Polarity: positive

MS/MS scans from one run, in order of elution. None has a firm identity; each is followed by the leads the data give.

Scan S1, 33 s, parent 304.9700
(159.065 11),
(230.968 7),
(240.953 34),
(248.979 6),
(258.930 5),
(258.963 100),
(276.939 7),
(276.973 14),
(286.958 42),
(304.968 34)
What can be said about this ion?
Likely inorganic or metal-containing ion.

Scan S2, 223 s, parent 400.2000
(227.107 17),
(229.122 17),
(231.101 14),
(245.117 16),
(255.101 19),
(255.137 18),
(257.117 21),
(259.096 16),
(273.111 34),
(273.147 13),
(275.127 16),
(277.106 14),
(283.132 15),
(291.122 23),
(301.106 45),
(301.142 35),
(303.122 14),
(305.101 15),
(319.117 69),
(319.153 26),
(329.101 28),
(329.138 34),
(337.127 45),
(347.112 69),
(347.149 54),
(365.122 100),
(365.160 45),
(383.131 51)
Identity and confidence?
No confident formula. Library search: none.

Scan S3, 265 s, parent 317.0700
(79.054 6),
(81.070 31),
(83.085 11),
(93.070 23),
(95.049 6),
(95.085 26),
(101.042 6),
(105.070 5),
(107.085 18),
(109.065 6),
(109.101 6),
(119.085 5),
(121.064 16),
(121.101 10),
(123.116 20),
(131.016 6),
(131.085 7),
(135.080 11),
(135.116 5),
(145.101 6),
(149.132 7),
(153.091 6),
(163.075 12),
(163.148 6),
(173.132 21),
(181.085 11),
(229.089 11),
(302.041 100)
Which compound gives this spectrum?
By mass alone: 123.116 C9H15+, 107.085 C8H11+, 95.085 C7H11+, 93.070 C7H9+, 81.070 C6H9+. No confident formula. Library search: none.

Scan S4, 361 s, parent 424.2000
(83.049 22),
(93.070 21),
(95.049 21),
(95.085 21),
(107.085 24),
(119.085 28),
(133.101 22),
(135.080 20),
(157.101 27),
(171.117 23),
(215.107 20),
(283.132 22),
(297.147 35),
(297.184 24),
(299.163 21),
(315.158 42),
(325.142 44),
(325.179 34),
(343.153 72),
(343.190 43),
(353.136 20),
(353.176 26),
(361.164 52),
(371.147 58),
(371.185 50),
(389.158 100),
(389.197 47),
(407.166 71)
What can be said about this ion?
By mass alone: 171.117 C13H15+, 157.101 C12H13+, 119.085 C9H11+, 107.085 C8H11+, 83.049 C5H7O+. No confident formula. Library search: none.

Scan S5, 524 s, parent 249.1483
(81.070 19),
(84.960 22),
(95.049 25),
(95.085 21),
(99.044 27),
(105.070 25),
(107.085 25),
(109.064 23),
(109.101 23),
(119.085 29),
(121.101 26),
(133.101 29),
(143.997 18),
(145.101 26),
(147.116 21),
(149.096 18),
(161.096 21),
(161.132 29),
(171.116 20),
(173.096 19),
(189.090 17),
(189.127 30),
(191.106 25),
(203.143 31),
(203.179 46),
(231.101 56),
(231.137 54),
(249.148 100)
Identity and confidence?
Losses from the precursor: H2O to 231.137, CH2O2 to 203.143, C2H4O2 to 189.127. C15H21O3+; most likely C15H20O3 as [M+H]+. No structure assigned.

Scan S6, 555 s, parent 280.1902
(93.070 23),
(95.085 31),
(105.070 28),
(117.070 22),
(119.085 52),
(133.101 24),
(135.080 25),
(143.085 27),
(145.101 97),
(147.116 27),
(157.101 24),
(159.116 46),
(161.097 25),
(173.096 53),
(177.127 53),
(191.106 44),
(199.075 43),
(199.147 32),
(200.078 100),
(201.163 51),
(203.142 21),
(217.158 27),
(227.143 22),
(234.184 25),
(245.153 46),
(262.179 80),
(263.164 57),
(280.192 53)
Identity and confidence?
Losses from the precursor: NH3 to 263.164, H2O to 262.179, H2O + NH3 to 245.153, CH2O2 to 234.184. By mass alone: 159.116 C12H15+, 147.116 C11H15+, 119.085 C9H11+, 105.070 C8H9+, 95.085 C7H11+. No confident formula. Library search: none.

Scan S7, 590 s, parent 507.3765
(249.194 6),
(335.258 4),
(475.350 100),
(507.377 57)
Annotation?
Losses from the precursor: CH4O to 475.350. C27H52N2NaO5+; most likely C27H52N2O5 as [M+Na]+. No structure assigned.

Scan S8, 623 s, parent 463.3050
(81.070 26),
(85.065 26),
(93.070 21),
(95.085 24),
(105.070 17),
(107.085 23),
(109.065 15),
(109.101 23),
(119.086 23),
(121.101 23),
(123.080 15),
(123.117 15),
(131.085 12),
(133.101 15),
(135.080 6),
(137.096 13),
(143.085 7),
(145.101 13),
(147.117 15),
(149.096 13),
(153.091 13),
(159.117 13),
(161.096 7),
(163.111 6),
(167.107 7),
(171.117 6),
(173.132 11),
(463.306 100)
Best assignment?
Best ion formula, uncertain: C27H43O6+. A better scan would help confirm this.
